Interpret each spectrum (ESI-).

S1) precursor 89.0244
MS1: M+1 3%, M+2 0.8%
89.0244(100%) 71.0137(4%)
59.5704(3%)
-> Ion C3H5O3-, likely [M-H]- of C3H6O3; structure open. This scan alone may not settle the call. Estimated probability 0.92. RT = 499 s Energy setting: 40.
Fragment ions: 71.0137: C3H3O2- (H2O lost); 89.0244: C3H5O3- precursor
Chance of each structure for C3H6O3 [M-H]-: 0.40 Dihydroxyacetone, O=C(CO)CO; 0.07 1,1-dihydroxypropan-2-one, CC(=O)C(O)O; 0.06 Lactic acid, CC(O)C(=O)O; 0.47 none of these

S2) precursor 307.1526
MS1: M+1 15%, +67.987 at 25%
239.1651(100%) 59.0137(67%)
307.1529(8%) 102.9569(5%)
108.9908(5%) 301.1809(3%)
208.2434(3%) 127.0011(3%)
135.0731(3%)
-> Tentatively the lipid FA 14:2;O (C14H24O3, [M-H+HCOONa]-). This ion alone may not settle the call. Estimated probability 0.58. RT = 492 s Energy setting: 40.
Fragment ions: 59.0137: C2H3O2-; 108.9908: C3H2NaO3-; 239.1651: C14H23O3- (CHNaO2 lost); 307.1529: C15H24NaO5- precursor

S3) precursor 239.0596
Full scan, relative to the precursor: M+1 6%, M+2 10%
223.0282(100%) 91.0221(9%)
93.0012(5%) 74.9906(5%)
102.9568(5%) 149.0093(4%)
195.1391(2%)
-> Tentative formulas, best first: C8H15O6S- (58% of fragment height); C9H11N4O2S- (56% of fragment height). Top candidate: [M-H]- of C8H16O6S. If C8H15O6S-: fragment formulas: 223.0282 C7H11O6S-, 149.0093 C4H5O6-, 93.0012 C2H5O2S-, 91.0221 C3H7OS-, 74.9906 C2H3OS-. RT = 459 s Energy setting: 40.

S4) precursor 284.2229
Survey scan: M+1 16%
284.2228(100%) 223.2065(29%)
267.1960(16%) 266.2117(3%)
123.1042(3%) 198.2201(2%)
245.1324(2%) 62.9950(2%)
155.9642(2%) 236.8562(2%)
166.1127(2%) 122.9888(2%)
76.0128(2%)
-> Tentative formulas, best first: C16H30NO3- (46% of fragment height). Top candidate: [M-H]- of C16H31NO3. If C16H30NO3-: fragments: 267.1960 C16H27O3-, 266.2117 C16H28NO2-, 223.2065 C15H27O-. Precursor loses NH3 to 267.1960, H2O to 266.2117. RT = 482 s Energy setting: 40.

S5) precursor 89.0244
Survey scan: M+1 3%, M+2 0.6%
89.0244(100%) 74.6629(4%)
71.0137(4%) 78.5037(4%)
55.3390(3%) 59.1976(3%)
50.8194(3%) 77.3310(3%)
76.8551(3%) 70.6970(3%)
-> Composition C3H5O3-; not identified further. This scan alone may not settle the call. RT = 467 s Energy setting: 40.

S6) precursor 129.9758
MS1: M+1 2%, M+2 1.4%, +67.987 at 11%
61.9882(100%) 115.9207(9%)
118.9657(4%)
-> Likely inorganic or metal-containing ion. This scan alone may not settle the call. Estimated probability 0.76. RT = 494 s Energy setting: 40.

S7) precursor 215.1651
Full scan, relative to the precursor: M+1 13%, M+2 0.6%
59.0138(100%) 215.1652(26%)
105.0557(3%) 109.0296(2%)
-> [M-H]- of C12H24O3; probably 3-hydroxylauric acid, CCCCCCCCCC(O)CC(=O)O or a near isomer. Estimated probability 0.76. RT = 488 s Energy setting: 40.
Fragment ions: 59.0138: C2H3O2-; 215.1652: C12H23O3- precursor
Chance of each structure for C12H24O3 [M-H]-: 0.76 3-hydroxylauric acid, CCCCCCCCCC(O)CC(=O)O; 0.24 none of these

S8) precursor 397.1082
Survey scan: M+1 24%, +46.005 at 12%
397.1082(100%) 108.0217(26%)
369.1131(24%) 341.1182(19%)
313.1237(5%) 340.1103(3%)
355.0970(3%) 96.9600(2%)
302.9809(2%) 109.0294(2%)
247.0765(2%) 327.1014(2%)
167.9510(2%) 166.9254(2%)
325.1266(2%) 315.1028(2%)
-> Ion C25H17O5-, likely [M-H]- of C25H18O5; structure open. Estimated probability 0.78. RT = 498 s Energy setting: 40.
Fragment ions: 108.0217: C6H4O2-•; 109.0294: C6H5O2-; 247.0765: C17H11O2-; 313.1237: C22H17O2- (C3O3 lost); 315.1028: C21H15O3- (C4H2O2 lost); 327.1014: C22H15O3- (C3H2O2 lost); 340.1103: C23H16O3-•; 341.1182: C23H17O3- (C2O2 lost); 355.0970: C23H15O4- (C2H2O lost); 369.1131: C24H17O4- (CO lost); 397.1082: C25H17O5- precursor
Chance of each structure for C25H18O5 [M-H]-: 0.25 bis[4-(4-hydroxyphenoxy)phenyl]methanone, O=C(c1ccc(Oc2ccc(O)cc2)cc1)c1ccc(Oc2ccc(O)cc2)cc1; 0.75 none of these

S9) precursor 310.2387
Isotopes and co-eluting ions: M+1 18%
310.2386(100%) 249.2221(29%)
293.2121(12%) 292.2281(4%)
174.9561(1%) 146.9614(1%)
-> Tentatively the lipid FA 18:2;O2 amide (C18H33NO3, [M-H]-). Estimated probability 0.66. RT = 505 s Energy setting: 40.
Fragment ions: 249.2221: C17H29O- (CH3NO2 lost); 292.2281: C18H30NO2- (H2O lost); 293.2121: C18H29O3- (NH3 lost); 310.2386: C18H32NO3- precursor

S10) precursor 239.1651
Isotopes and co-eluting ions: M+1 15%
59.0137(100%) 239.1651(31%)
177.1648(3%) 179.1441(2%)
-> Tentatively the lipid FA 14:2;O (C14H24O3, [M-H]-). Estimated probability 0.64. RT = 491 s Energy setting: 40.
Fragment ions: 59.0137: C2H3O2-; 239.1651: C14H23O3- precursor

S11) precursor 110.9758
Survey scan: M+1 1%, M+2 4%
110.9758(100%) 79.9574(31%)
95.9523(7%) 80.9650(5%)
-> Tentatively Methyl bisulfate, COS(=O)(=O)O or a related isomer (CH4O4S, [M-H]-). Class: Organic sulfuric acids and derivatives. Estimated probability 0.52. RT = 506 s Energy setting: 40.
Fragment ions: 80.9650: HO3S- (CH2O lost); 110.9758: CH3O4S- precursor
Chance of each structure for CH4O4S [M-H]-: 0.48 Methyl bisulfate, COS(=O)(=O)O; 0.52 none of these

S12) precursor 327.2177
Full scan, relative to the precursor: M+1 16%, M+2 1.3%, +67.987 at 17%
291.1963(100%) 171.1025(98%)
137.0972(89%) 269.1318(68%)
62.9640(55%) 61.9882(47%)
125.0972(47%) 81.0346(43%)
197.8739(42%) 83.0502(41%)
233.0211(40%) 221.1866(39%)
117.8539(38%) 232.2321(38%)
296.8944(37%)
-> Ion formula probably C18H31O5-. Estimated probability 0.86. RT = 487 s Energy setting: 40.
Fragment ions: 81.0346: C5H5O-; 83.0502: C5H7O-; 125.0972: C8H13O-; 137.0972: C9H13O-; 171.1025: C9H15O3-; 291.1963: C18H27O3- (2 H2O lost)

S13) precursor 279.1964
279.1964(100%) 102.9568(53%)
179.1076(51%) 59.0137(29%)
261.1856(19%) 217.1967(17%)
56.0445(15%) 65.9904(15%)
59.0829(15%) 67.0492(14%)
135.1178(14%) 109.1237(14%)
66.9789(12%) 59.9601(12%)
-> Composition C17H27O3-; not identified further. The spectrum may be mixed. RT = 502 s Energy setting: 40.

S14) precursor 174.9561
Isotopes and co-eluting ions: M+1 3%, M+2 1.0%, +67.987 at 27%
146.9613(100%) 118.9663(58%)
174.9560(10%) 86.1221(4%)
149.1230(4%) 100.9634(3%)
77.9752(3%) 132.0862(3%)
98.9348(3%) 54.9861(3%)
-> Reads as calcium adduct ion (CaC3H3O6-). This scan alone may not settle the call. Estimated probability 0.87. RT = 477 s Energy setting: 40.

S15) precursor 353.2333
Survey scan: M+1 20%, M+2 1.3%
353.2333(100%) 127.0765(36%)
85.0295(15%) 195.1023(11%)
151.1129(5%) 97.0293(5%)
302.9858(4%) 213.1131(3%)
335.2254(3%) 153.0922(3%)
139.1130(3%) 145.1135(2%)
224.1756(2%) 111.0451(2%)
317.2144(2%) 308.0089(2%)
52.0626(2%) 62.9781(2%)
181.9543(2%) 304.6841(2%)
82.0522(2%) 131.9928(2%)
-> Tentatively the lipid FA 20:3;O3 (C20H34O5, [M-H]-). Estimated probability 0.58. RT = 461 s Energy setting: 40.
Fragment ions: 85.0295: C4H5O2-; 97.0293: C5H5O2-; 111.0451: C6H7O2-; 127.0765: C7H11O2-; 139.1130: C9H15O-; 151.1129: C10H15O-; 153.0922: C9H13O2-; 195.1023: C11H15O3-; 213.1131: C11H17O4-; 317.2144: C20H29O3- (2 H2O lost); 353.2333: C20H33O5- precursor

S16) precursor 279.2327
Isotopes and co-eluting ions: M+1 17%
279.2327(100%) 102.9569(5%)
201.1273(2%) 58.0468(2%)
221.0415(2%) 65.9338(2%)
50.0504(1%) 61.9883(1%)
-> Ion formula probably C18H31O2-. RT = 459 s Energy setting: 40.

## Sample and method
Organism or sample type: Mus musculus
MS platform: Thermo Q Exactive HF hybrid Orbitrap
Run details: genotype: wild type; time: 2 days; material: brown adipose tissue; method: negative mode, BEH C18; treatment: room temperature control 23 C
Data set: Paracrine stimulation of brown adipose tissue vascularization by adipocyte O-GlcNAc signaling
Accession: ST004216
